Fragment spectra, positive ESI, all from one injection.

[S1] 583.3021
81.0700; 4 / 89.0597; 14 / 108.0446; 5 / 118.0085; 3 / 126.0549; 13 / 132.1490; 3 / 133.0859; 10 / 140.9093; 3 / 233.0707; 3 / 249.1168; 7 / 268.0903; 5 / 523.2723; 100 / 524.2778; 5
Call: By mass alone: 126.0549 C6H8NO2+, 108.0446 C6H6NO+, 89.0597 C4H9O2+. Retention 163 s.

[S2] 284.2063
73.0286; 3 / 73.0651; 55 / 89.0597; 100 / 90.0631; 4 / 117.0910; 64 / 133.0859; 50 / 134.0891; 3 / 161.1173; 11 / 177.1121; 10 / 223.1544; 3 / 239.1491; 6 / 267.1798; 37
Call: Tentatively 3,6,9,12,15-Pentaoxaheptadecan-1-ol, CCOCCOCCOCCOCCOCCO (C12H26O6, [M+NH4]+). Class: Organooxygen compounds. Retention 150 s.
Possible structures for C12H26O6 [M+NH4]+ (probability): 3,6,9,12,15-Pentaoxaheptadecan-1-ol, CCOCCOCCOCCOCCOCCO (0.62); none of these (0.38)
Annotated peaks: m/z 73.0651 C4H9O+; m/z 89.0597 C4H9O2+ (C8H21NO4 lost); m/z 117.0910 C6H13O2+ (C6H17NO4 lost); m/z 239.1491 C10H23O6+ (C2H7N lost); m/z 267.1798 C12H27O6+ (NH3 lost)

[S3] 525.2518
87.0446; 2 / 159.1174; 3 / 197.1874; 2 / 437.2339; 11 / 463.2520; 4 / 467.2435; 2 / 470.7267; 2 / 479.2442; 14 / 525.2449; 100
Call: By mass alone: 159.1174 C12H15+, 87.0446 C4H7O2+. Retention 161 s.

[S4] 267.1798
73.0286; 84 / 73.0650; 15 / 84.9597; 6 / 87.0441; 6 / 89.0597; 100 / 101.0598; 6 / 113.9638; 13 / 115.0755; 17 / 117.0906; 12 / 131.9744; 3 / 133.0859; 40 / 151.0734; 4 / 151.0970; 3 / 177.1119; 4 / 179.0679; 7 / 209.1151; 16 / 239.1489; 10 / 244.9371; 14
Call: Tentatively 3,6,9,12,15-Pentaoxaheptadecan-1-ol, CCOCCOCCOCCOCCOCCO (C12H26O6, [M+H]+). Class: Organooxygen compounds. Retention 152 s.
Possible structures for C12H26O6 [M+H]+ (probability): 3,6,9,12,15-Pentaoxaheptadecan-1-ol, CCOCCOCCOCCOCCOCCO (0.59); none of these (0.41)
Annotated peaks: m/z 73.0286 C3H5O2+ (C9H22O4 lost); m/z 73.0650 C4H9O+ (C8H18O5 lost); m/z 87.0441 C4H7O2+ (C8H20O4 lost); m/z 89.0597 C4H9O2+ (C8H18O4 lost); m/z 101.0598 C5H9O2+ (C7H18O4 lost); m/z 115.0755 C6H11O2+ (C6H16O4 lost); m/z 117.0906 C6H13O2+ (C6H14O4 lost); m/z 239.1489 C10H23O6+ (C2H4 lost)

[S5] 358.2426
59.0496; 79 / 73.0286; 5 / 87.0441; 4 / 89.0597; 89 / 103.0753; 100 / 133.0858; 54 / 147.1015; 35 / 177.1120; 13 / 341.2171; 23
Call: [M+NH4]+ of C15H32O8, probably COCCOCCOCCOCCOCCOCCOCCO. Class: Organooxygen compounds. Retention 155 s.
Possible structures for C15H32O8 [M+NH4]+ (probability): COCCOCCOCCOCCOCCOCCOCCO (0.75); none of these (0.25)
Annotated peaks: m/z 59.0496 C3H7O+; m/z 73.0286 C3H5O2+; m/z 89.0597 C4H9O2+; m/z 103.0753 C5H11O2+ (piece *CCOCCOC); m/z 147.1015 C7H15O3+ (piece *CCOCCOCCOC); m/z 341.2171 C15H33O8+ (NH3 lost)

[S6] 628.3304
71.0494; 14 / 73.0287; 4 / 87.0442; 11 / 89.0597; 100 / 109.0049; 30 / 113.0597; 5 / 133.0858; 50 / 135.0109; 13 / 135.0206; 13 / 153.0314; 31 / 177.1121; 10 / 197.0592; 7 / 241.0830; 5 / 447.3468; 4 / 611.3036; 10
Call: C27H46N7O10+; most likely C27H45N7O10 as [M+H]+. No structure assigned. Class: Carboxylic acids and derivatives. A better scan would help confirm this. Retention 152 s.
Annotated peaks: m/z 71.0494 C4H7O+; m/z 73.0287 C3H5O2+; m/z 87.0442 C4H7O2+; m/z 89.0597 C4H9O2+; m/z 113.0597 C6H9O2+; m/z 197.0592 C13H9O2+; m/z 611.3036 C27H43N6O10+ (NH3 lost)

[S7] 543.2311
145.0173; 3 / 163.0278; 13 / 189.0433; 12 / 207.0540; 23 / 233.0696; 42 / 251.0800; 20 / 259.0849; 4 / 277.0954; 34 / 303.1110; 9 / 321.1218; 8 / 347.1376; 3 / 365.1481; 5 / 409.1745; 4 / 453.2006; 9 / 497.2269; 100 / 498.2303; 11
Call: Best ion formula, uncertain: C26H36N2NaO9+. Another ion of the same compound would help confirm this. Retention 163 s.
Annotated peaks: m/z 189.0433 C11H6N2Na+; m/z 233.0696 C13H10N2NaO+; m/z 251.0800 C13H12N2NaO2+; m/z 259.0849 C15H12N2NaO+; m/z 277.0954 C15H14N2NaO2+; m/z 303.1110 C17H16N2NaO2+; m/z 321.1218 C17H18N2NaO3+; m/z 365.1481 C19H22N2NaO4+ (C7H14O5 lost); m/z 497.2269 C25H34N2NaO7+ (CH2O2 lost)

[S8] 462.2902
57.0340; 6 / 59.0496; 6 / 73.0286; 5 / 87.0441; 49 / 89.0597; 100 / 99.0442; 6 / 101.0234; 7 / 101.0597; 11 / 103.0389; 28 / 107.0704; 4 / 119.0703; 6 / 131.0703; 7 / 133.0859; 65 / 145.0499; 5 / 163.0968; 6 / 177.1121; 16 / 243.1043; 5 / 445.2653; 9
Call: [M+NH4]+ of C19H40O11; a weak lead is OCCOCCOCCOCCOCCOCCOCCOCCOCCOCO or something close to it. Retention 150 s.
Possible structures for C19H40O11 [M+NH4]+ (probability): OCCOCCOCCOCCOCCOCCOCCOCCOCC(O)CO (in silico) (0.08); OCCOCCOCCOCCOCCOCCOCCOCCOCCOCO (0.03); none of these (0.89)
Annotated peaks: m/z 57.0340 C3H5O+; m/z 59.0496 C3H7O+; m/z 73.0286 C3H5O2+; m/z 87.0441 C4H7O2+; m/z 89.0597 C4H9O2+; m/z 99.0442 C5H7O2+; m/z 101.0234 C4H5O3+; m/z 101.0597 C5H9O2+; m/z 103.0389 C4H7O3+; m/z 119.0703 C5H11O3+; m/z 131.0703 C6H11O3+; m/z 145.0499 C6H9O4+; m/z 163.0968 C7H15O4+; m/z 445.2653 C19H41O11+ (NH3 lost)

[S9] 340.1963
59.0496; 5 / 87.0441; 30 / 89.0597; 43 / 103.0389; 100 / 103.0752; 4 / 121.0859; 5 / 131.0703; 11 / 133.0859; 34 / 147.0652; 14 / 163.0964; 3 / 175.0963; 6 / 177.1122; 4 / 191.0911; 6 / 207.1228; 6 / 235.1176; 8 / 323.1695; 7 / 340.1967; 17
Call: Tentatively 1,4,7,10,13,16,19-heptaoxacyclohenicosan-2-one, O=C1COCCOCCOCCOCCOCCOCCO1 (C14H26O8, [M+NH4]+). Retention 153 s.
Possible structures for C14H26O8 [M+NH4]+ (probability): 1,4,7,10,13,16,19-heptaoxacyclohenicosan-2-one, O=C1COCCOCCOCCOCCOCCOCCO1 (0.64); none of these (0.36)
Annotated peaks: m/z 59.0496 C3H7O+; m/z 87.0441 C4H7O2+; m/z 89.0597 C4H9O2+; m/z 103.0389 C4H7O3+; m/z 103.0752 C5H11O2+; m/z 121.0859 C5H13O3+; m/z 131.0703 C6H11O3+; m/z 147.0652 C6H11O4+ (C8H19NO4 lost); m/z 175.0963 C8H15O4+ (C6H15NO4 lost); m/z 191.0911 C8H15O5+ (C6H15NO3 lost); m/z 207.1228 C9H19O5+ (C5H11NO3 lost); m/z 235.1176 C10H19O6+ (C4H11NO2 lost); m/z 323.1695 C14H27O8+ (NH3 lost); m/z 340.1967 C14H30NO8+ (precursor)

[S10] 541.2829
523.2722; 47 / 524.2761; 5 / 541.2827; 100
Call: Best ion formula, uncertain: C22H46NaO13+. A better scan would help confirm this. Retention 166 s.
Possible structures for C22H46O13 [M+Na]+ (probability): OCCOCCOCCOCCOCCOCCOCCOCCOCCOCCOCC(O)O (in silico) (0.06); OCCOCCOCCOCCOCCOCCOCCOCCOCCOCCOCCOO (in silico) (0.05); none of these (0.89)
Annotated peaks: m/z 523.2722 C22H44NaO12+ (H2O lost); m/z 541.2827 C22H46NaO13+ (precursor)

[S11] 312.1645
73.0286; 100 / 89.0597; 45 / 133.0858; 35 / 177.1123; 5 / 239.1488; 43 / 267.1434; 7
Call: C12H26NO8+; most likely C12H22O8 as [M+NH4]+. No structure assigned. Class: Carboxylic acids and derivatives. Retention 152 s.
Possible structures for C12H22O8 [M+NH4]+ (probability): O=COCCOCCOCCOCCOCCOC=O (in silico) (0.18); none of these (0.82)
Annotated peaks: m/z 73.0286 C3H5O2+; m/z 89.0597 C4H9O2+; m/z 239.1488 C10H23O6+ (C2H3NO2 lost); m/z 267.1434 C11H23O7+ (CH3NO lost)

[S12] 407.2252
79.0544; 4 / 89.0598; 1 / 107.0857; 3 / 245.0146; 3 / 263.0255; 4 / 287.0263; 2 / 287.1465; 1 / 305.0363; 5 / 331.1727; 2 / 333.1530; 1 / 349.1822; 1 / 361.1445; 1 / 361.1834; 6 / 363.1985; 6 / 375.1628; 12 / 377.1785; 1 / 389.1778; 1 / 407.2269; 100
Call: Best ion formula, uncertain: C17H36NaO9+. Retention 161 s.

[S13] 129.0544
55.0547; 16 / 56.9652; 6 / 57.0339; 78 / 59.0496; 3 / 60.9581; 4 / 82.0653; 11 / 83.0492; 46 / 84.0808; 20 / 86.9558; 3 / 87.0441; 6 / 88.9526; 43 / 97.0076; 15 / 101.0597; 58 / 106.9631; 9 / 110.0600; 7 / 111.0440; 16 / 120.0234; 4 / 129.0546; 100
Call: Neutral losses: H2O to 111.0440, CO to 101.0597, CH2O2 to 83.0492, C2H2O3 to 55.0547. By mass alone: 111.0440 C6H7O2+, 101.0597 C5H9O2+, 87.0441 C4H7O2+, 83.0492 C5H7O+, 57.0339 C3H5O+, 55.0547 C4H7+. Retention 153 s.

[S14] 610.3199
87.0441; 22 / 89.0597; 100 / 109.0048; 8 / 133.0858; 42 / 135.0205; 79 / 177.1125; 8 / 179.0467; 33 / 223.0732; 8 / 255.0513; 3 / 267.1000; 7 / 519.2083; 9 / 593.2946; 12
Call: Formula candidates: C29H49NNaO11+, score 0.17; C24H53NO14P+, score 0.10. Neutral losses: NH3 to 593.2946. By mass alone: 89.0597 C4H9O2+, 87.0441 C4H7O2+. Often a marker: 89.0597 (polyethylene glycol unit); isomers are possible. Retention 162 s.

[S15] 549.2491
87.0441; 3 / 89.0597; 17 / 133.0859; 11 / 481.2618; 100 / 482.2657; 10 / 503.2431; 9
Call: Formula candidates: C27H42NaO8S+, score 0.08. By mass alone: 89.0597 C4H9O2+. Often a marker: 89.0597 (polyethylene glycol unit); isomers are possible. Retention 164 s.

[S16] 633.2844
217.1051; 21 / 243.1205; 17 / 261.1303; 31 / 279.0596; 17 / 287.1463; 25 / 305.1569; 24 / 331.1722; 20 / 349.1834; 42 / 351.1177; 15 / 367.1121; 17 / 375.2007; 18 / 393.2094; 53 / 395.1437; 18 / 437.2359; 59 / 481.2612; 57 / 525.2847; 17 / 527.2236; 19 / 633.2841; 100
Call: Best ion formula, uncertain: C27H42N6NaO10+. Another ion of the same compound would help confirm this. Retention 151 s.

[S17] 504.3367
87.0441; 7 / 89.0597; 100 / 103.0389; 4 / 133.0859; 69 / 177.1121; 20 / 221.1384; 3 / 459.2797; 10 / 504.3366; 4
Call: Tentatively CCOCCOCCOCCOCCOCCOCCOCCOCCOCCOCCO (C22H46O11, [M+NH4]+). Class: Organooxygen compounds. Retention 163 s.
Possible structures for C22H46O11 [M+NH4]+ (probability): CCOCCOCCOCCOCCOCCOCCOCCOCCOCCOCCO (0.64); OCCOCCOCCOCCOCCCCOCCOCCOCCOCCOCCO (0.03); none of these (0.33)
Annotated peaks: m/z 87.0441 C4H7O2+; m/z 89.0597 C4H9O2+; m/z 459.2797 C20H43O11+ (C2H7N lost); m/z 504.3366 C22H50NO11+ (precursor)

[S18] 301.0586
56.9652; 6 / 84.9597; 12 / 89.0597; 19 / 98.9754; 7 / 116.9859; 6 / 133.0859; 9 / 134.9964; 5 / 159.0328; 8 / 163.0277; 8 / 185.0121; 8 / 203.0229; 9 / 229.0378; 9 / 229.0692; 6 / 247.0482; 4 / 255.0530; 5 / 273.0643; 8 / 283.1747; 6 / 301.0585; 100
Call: Reads as metal adduct ion. A better scan would help confirm this. Retention 158 s.

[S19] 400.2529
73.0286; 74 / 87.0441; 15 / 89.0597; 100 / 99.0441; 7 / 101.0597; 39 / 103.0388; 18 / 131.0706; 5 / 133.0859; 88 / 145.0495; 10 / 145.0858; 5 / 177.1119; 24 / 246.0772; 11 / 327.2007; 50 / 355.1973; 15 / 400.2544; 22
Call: Best ion formula, uncertain: C17H38NO9+. Retention 155 s.
Possible structures for C17H34O9 [M+NH4]+ (probability): CCOC(=O)CCOCCOCCOCCOCCOCCOCCO (0.46); none of these (0.54)
Annotated peaks: m/z 73.0286 C3H5O2+; m/z 87.0441 C4H7O2+; m/z 89.0597 C4H9O2+; m/z 99.0441 C5H7O2+; m/z 101.0597 C5H9O2+; m/z 103.0388 C4H7O3+; m/z 131.0706 C6H11O3+; m/z 145.0495 C6H9O4+; m/z 145.0858 C7H13O3+; m/z 327.2007 C14H31O8+ (C3H7NO lost); m/z 355.1973 C15H31O9+ (C2H7N lost); m/z 400.2544 C17H38NO9+ (precursor)

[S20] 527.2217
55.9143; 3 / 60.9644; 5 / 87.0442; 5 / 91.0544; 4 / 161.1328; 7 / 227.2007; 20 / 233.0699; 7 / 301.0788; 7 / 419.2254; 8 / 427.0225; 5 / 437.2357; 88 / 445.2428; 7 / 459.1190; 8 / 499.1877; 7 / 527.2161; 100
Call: By mass alone: 161.1328 C12H17+, 91.0544 C7H7+, 87.0442 C4H7O2+. Retention 149 s.

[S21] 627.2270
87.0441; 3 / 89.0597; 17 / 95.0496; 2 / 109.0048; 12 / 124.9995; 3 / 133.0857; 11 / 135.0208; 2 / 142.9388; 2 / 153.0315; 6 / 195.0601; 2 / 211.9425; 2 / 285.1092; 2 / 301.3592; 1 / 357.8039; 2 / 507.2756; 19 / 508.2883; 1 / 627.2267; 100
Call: By mass alone: 95.0496 C6H7O+, 89.0597 C4H9O2+, 87.0441 C4H7O2+. Often a marker: 89.0597 (polyethylene glycol unit); isomers are possible. Retention 159 s.

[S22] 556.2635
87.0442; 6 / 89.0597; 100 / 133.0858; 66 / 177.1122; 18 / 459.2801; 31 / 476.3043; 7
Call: Tentatively O=S(=O)(O)OCCOCCOCCOCCOCCOCCOCCOCCOCCOCCO (C20H42O14S, [M+NH4]+). Class: Organic sulfuric acids and derivatives. Retention 152 s.
Possible structures for C20H42O14S [M+NH4]+ (probability): O=S(=O)(O)OCCOCCOCCOCCOCCOCCOCCOCCOCCOCCO (0.65); none of these (0.35)
Annotated peaks: m/z 87.0442 C4H7O2+; m/z 89.0597 C4H9O2+; m/z 459.2801 C20H43O11+ (H3NO3S lost)

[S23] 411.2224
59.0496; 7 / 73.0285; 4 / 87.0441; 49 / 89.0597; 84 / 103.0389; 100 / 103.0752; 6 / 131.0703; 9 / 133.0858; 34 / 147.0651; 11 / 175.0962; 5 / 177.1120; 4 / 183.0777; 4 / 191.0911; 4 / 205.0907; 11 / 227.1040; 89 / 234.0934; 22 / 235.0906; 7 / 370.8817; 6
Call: C18H35O10+; most likely C18H34O10 as [M+H]+. No structure assigned. Retention 155 s.
Possible structures for C18H34O10 [M+H]+ (probability): O=C1COCCOCCOCCOCCOCCOCCOCCOCCO1 (in silico) (0.15); none of these (0.85)
Annotated peaks: m/z 59.0496 C3H7O+; m/z 73.0285 C3H5O2+; m/z 87.0441 C4H7O2+; m/z 89.0597 C4H9O2+; m/z 103.0389 C4H7O3+; m/z 103.0752 C5H11O2+; m/z 131.0703 C6H11O3+; m/z 147.0651 C6H11O4+; m/z 175.0962 C8H15O4+

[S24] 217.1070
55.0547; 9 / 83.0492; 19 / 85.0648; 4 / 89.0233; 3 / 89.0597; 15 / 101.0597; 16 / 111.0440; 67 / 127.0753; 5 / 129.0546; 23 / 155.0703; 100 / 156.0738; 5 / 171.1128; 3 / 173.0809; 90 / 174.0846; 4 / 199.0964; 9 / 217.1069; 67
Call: Tentatively Lactone G (AA-DEG), O=C1CCCCC(=O)OCCOCCO1 (C10H16O5, [M+H]+). Retention 157 s.
Possible structures for C10H16O5 [M+H]+ (probability): Lactone G (AA-DEG), O=C1CCCCC(=O)OCCOCCO1 (0.63); none of these (0.37)
Annotated peaks: m/z 55.0547 C4H7+ (C6H10O5 lost); m/z 83.0492 C5H7O+ (C5H10O4 lost); m/z 89.0597 C4H9O2+ (C6H8O3 lost); m/z 101.0597 C5H9O2+ (C5H8O3 lost); m/z 111.0440 C6H7O2+ (C4H10O3 lost); m/z 127.0753 C7H11O2+ (C3H6O3 lost); m/z 129.0546 C6H9O3+ (C4H8O2 lost); m/z 155.0703 C8H11O3+ (C2H6O2 lost); m/z 173.0809 C8H13O4+ (C2H4O lost); m/z 199.0964 C10H15O4+ (H2O lost); m/z 217.1069 C10H17O5+ (precursor)

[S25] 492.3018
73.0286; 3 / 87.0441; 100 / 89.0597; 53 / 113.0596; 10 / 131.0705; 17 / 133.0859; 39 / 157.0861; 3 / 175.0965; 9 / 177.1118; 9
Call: [M+NH4]+ of C20H42O12; a weak lead is OCCOCCOCCOCCOCCOOCCOCCOCCOCCOCCO or something close to it. Retention 153 s.
Possible structures for C20H42O12 [M+NH4]+ (probability): OCCOCCOCCOCCOCCOOCCOCCOCCOCCOCCO (0.20); none of these (0.80)
Annotated peaks: m/z 87.0441 C4H7O2+; m/z 89.0597 C4H9O2+; m/z 113.0596 C6H9O2+; m/z 131.0705 C6H11O3+; m/z 175.0965 C8H15O4+

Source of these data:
Species: Homo sapiens
Mass spectrometer: Q Exactive
Study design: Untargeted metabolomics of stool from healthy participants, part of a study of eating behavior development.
Extract: ethanol-water (9:1)
Method: C18 RP-UHPLC, Q Exactive, positive mode
Clinical group: healthy
Material: stool
Project: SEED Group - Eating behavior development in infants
